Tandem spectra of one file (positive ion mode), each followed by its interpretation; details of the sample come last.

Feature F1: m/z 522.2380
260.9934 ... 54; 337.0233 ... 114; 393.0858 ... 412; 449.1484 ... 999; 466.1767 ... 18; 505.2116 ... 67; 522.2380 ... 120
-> Formula candidates: C23H40NO10S+ (score 0.27, explains 100%). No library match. It comes off at 0.9 min.

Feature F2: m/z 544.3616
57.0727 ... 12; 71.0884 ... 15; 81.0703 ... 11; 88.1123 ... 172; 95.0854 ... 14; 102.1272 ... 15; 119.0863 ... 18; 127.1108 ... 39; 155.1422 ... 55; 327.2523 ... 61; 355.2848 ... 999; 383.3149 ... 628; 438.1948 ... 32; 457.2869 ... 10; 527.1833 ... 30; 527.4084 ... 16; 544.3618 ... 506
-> By mass alone: 88.1123 C5H14N+. Formula candidates: C32H50NO6+ (score 0.35, explains 81%). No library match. It comes off at 1.0 min.

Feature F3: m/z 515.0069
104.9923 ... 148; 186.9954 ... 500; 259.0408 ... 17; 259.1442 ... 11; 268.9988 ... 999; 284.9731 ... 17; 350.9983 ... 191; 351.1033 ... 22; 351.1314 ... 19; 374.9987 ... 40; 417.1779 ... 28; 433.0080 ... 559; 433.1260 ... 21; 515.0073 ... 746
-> Likely salt cluster ion: C12H18O12Na7+. It comes off at 0.4 min.

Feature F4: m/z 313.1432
57.0710 ... 36; 65.0419 ... 47; 91.0559 ... 989; 91.0922 ... 51; 98.9846 ... 18; 121.0301 ... 58; 145.1064 ... 21; 149.0238 ... 999 [C8H5O3+]; 159.0806 ... 33; 187.1135 ... 24; 197.0820 ... 33; 205.0862 ... 238 [C12H13O3+]; 215.1375 ... 196; 239.0692 ... 18; 271.9351 ... 39; 271.9514 ... 19; 296.2569 ... 30; 313.1428 ... 275 [C19H21O4+ (precursor)]
-> Likely Benzyl butyl phthalate, CCCCOC(=O)c1ccccc1C(=O)OCc1ccccc1 or a close isomer (C19H20O4, [M+H]+). Class: Benzene and substituted derivatives. A better scan would help confirm this. It comes off at 1.1 min.
Possible structures for C19H20O4 [M+H]+ (probability): Benzyl butyl phthalate, CCCCOC(=O)c1ccccc1C(=O)OCc1ccccc1 80%; something else 20%

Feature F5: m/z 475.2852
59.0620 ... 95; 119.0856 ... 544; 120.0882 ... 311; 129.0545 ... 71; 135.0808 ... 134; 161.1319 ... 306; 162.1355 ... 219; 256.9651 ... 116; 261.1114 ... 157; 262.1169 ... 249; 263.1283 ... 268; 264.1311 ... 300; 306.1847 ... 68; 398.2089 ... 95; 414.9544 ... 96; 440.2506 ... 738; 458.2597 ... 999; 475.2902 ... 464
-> Losses from the precursor: NH3 to 458.2597, H2O + NH3 to 440.2506. By mass alone: 119.0856 C9H11+. No confident formula. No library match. It comes off at 1.0 min.

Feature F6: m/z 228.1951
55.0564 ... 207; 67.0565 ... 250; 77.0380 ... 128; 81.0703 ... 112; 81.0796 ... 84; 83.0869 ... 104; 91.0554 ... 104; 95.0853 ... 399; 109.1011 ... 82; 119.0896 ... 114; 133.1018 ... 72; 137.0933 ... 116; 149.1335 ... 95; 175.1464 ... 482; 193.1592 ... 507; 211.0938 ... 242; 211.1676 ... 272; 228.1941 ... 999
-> Losses from the precursor: NH3 to 211.1676, H2O + NH3 to 193.1592. By mass alone: 109.1011 C8H13+, 95.0853 C7H11+, 81.0703 C6H9+. No confident formula. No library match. It comes off at 0.1 min.

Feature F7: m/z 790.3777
105.0703 ... 62 [C8H9+]; 121.0657 ... 33; 147.0646 ... 15; 267.1231 ... 86 [C14H19O5+]; 281.1022 ... 20; 369.1694 ... 18; 387.1810 ... 999 [C22H27O6+]; 404.2068 ... 604 [C22H30NO6+]; 790.3799 ... 170 [C44H56NO12+ (precursor)]
-> Best ion formula, uncertain: C44H56NO12+. Another ion of the same compound would help confirm this. It comes off at 0.5 min.

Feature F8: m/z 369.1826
83.0510 ... 125; 129.0694 ... 14; 175.0154 ... 77; 227.0461 ... 46 [C12H7N2O3+]; 257.0581 ... 118; 312.1316 ... 10; 313.1182 ... 999 [C17H17N2O4+]; 352.2831 ... 12; 369.1826 ... 573 [C21H25N2O4+ (precursor)]
-> Best ion formula, uncertain: C21H25N2O4+. It comes off at 0.8 min.

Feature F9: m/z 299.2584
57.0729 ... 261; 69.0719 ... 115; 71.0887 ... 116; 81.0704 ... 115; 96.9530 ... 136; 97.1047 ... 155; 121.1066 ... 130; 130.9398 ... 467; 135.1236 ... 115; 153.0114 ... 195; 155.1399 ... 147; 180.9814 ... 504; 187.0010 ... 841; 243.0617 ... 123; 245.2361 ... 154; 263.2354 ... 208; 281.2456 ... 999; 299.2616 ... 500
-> Likely formula C18H34O3 ([M+H]+, ion C18H35O3+). It comes off at 1.1 min.

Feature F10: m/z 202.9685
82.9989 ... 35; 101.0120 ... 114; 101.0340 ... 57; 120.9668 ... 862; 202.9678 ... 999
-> Likely salt cluster ion: C4H6O4Na2K+. A better scan would help confirm this. It comes off at 0.4 min.

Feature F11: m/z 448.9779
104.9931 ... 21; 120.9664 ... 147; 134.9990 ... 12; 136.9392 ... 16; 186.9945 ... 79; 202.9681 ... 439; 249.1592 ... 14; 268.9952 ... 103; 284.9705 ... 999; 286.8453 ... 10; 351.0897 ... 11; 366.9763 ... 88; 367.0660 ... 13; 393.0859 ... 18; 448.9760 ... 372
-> Reads as inorganic or metal-containing ion. It comes off at 0.4 min.

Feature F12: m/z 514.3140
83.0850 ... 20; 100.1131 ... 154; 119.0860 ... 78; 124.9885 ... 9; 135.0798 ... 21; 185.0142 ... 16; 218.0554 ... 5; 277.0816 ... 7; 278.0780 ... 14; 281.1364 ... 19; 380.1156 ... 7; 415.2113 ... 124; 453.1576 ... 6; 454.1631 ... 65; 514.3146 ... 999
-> By mass alone: 119.0860 C9H11+, 100.1131 C6H14N+, 83.0850 C6H11+. No confident formula. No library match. It comes off at 0.6 min.

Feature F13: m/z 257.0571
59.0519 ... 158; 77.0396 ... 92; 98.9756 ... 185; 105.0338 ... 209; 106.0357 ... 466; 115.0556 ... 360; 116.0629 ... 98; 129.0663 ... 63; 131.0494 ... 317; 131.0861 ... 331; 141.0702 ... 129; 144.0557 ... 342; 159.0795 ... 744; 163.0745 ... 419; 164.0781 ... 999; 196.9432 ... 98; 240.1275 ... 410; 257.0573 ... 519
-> Losses from the precursor: H3PO4 to 159.0795. By mass alone: 131.0861 C10H11+, 77.0396 C6H5+. No confident formula. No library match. It comes off at 0.5 min.

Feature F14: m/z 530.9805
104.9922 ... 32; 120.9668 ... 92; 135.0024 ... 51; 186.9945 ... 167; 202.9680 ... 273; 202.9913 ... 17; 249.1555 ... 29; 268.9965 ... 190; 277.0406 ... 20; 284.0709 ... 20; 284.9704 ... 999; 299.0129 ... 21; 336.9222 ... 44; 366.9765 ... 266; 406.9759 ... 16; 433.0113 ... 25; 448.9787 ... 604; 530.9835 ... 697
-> Reads as inorganic or metal-containing ion. It comes off at 0.4 min.

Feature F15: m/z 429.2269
59.0642 ... 43; 83.0541 ... 85; 91.0543 ... 27 [C7H7+]; 105.0722 ... 62; 111.0430 ... 20; 119.0846 ... 600 [C9H11+]; 133.0689 ... 32; 133.1008 ... 428 [C10H13+]; 135.0802 ... 65 [C9H11O+]; 309.1678 ... 16; 313.1197 ... 254; 369.1855 ... 258; 429.2278 ... 999 [C25H33O6+ (precursor)]
-> Likely formula C25H32O6 ([M+H]+, ion C25H33O6+). It comes off at 0.9 min.
Possible structures for C25H32O6 [M+H]+ (probability): Cc1ccc(C2OC3COC(c4ccc(C(C)C)cc4)OC3C(C(O)CO)O2)cc1C 12%; Cc1ccc(C2OCC3OC(c4ccc(C(C)C)cc4)OC(C(O)CO)C3O2)cc1C 6%; something else 82%

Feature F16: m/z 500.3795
57.0362 ... 18; 59.0513 ... 91; 99.0814 ... 17; 105.0699 ... 16; 115.0787 ... 23; 117.0917 ... 122 [C6H13O2+]; 157.1243 ... 16; 175.1326 ... 134 [C9H19O3+]; 233.1755 ... 99 [C12H25O4+]; 261.1042 ... 27; 262.1160 ... 23; 291.2173 ... 68; 349.2606 ... 25; 387.1799 ... 78; 407.2894 ... 19; 483.3530 ... 776 [C24H51O9+]; 498.7792 ... 18; 500.3811 ... 999 [C24H54NO9+ (precursor)]
-> [M+NH4]+ of C24H50O9; a weak lead is PPG (8), CC(O)COC(C)COC(C)COC(C)COC(C)COC(C)COC(C)COC(C)CO or something close to it. Class: Organooxygen compounds. It comes off at 0.5 min.
Possible structures for C24H50O9 [M+NH4]+ (probability): PPG (8), CC(O)COC(C)COC(C)COC(C)COC(C)COC(C)COC(C)COC(C)CO 19%; CC(O)COC(C)COC(C)COC(C)COCC(C)OCC(C)OCC(C)OCC(C)O 7%; OCCCOCCCOCCCOCCCOCCCOCCCOCCCOCCCO 6%; something else 68%

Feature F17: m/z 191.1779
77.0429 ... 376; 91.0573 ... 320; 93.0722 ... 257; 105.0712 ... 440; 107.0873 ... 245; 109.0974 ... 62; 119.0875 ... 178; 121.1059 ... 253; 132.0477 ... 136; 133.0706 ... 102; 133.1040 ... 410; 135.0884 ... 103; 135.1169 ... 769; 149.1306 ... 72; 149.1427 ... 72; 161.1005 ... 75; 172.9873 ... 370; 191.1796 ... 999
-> Composition C14H23+; not identified further. A better scan would help confirm this. Some main peaks are unassigned, so the spectrum may be mixed. It comes off at 0.9 min.

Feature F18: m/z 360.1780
77.0391 ... 13; 105.0341 ... 202 [C7H5O+]; 163.0751 ... 999 [C10H11O2+]; 343.1544 ... 151 [C20H23O5+]; 360.1797 ... 22 [C20H26NO5+ (precursor)]
-> [M+NH4]+ of C20H22O5; a weak lead is Di(propylene glycol) dibenzoate, CC(COCC(C)OC(=O)c1ccccc1)OC(=O)c1ccccc1 or something close to it. It comes off at 0.9 min.
Possible structures for C20H22O5 [M+NH4]+ (probability): Di(propylene glycol) dibenzoate, CC(COCC(C)OC(=O)c1ccccc1)OC(=O)c1ccccc1 40%; 3-(3-benzoyloxypropoxy)propyl benzoate, O=C(OCCCOCCCOC(=O)c1ccccc1)c1ccccc1 8%; 2-(2-benzoyloxypropoxy)propyl benzoate, CC(COC(=O)c1ccccc1)OCC(C)OC(=O)c1ccccc1 4%; 2-(1-benzoyloxypropan-2-yloxy)propyl benzoate, CC(COC(=O)c1ccccc1)OC(C)COC(=O)c1ccccc1 3%; something else 45%

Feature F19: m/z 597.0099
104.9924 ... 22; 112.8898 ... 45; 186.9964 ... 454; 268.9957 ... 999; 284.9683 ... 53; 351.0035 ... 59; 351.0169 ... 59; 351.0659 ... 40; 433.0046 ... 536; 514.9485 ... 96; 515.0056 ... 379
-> Likely salt cluster ion: C14H21O14Na8+. It comes off at 0.4 min.

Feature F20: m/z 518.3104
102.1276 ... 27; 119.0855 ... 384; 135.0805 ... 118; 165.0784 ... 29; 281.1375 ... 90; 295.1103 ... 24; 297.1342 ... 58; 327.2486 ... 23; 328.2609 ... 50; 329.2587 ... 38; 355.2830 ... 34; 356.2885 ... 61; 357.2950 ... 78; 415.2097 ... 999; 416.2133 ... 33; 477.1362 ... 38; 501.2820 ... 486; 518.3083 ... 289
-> Losses from the precursor: NH3 to 501.2820. By mass alone: 119.0855 C9H11+. No confident formula. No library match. It comes off at 0.8 min.

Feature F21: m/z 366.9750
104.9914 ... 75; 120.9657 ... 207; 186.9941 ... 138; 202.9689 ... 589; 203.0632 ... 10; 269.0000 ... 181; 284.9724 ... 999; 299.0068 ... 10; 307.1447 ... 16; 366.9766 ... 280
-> Reads as inorganic or metal-containing ion. It comes off at 0.4 min.

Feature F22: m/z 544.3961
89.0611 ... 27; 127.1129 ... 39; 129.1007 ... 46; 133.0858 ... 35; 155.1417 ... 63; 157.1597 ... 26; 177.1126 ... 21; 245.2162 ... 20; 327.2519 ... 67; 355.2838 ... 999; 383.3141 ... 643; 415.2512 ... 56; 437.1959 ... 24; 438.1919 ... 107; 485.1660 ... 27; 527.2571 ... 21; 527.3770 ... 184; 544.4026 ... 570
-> Formula candidates: C33H54NO5+ (score 0.17, explains 66%). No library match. It comes off at 0.8 min.

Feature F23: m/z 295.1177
53.0427 ... 30; 55.0556 ... 31; 105.0711 ... 84 [C8H9+]; 127.0376 ... 47; 133.0646 ... 999 [C9H9O+]; 133.0888 ... 84; 138.0630 ... 49; 151.0768 ... 77; 162.0997 ... 40; 219.1342 ... 61; 221.1182 ... 15; 249.2218 ... 147; 277.2193 ... 288; 278.1839 ... 104; 295.1141 ... 316
-> Composition C15H19O6+; not identified further. A better scan would help confirm this. It comes off at 0.7 min.

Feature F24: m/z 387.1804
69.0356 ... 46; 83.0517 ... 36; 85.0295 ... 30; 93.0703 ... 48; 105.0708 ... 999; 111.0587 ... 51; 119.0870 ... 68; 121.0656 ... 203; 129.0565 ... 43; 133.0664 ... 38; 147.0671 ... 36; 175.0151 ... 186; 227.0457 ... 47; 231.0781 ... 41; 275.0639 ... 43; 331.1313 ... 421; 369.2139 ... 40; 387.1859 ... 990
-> By mass alone: 121.0656 C8H9O+, 105.0708 C8H9+. No confident formula. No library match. It comes off at 0.6 min.

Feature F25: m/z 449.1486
147.1172 ... 39 [C11H15+]; 163.0173 ... 10; 260.9937 ... 176 [C5H11O8P2+]; 315.1687 ... 14; 337.0221 ... 295 [C11H15O8P2+]; 393.0860 ... 850 [C15H23O8P2+]; 449.1510 ... 999 [C19H31O8P2+ (precursor)]
-> Best ion formula, uncertain: C19H31O8P2+. A better scan would help confirm this. It comes off at 0.9 min.
Possible structures for C19H30O8P2 [M+H]+ (probability): CC(C)(C)c1ccc(OP2(=O)OCC3(COP(=O)(O)OC3)CO2)c(C(C)(C)C)c1 32%; something else 68%

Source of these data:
Source: Homo sapiens
Method: positive mode
Material: vitreous body
Clinical group: proliferative diabetic retinopathy
Study: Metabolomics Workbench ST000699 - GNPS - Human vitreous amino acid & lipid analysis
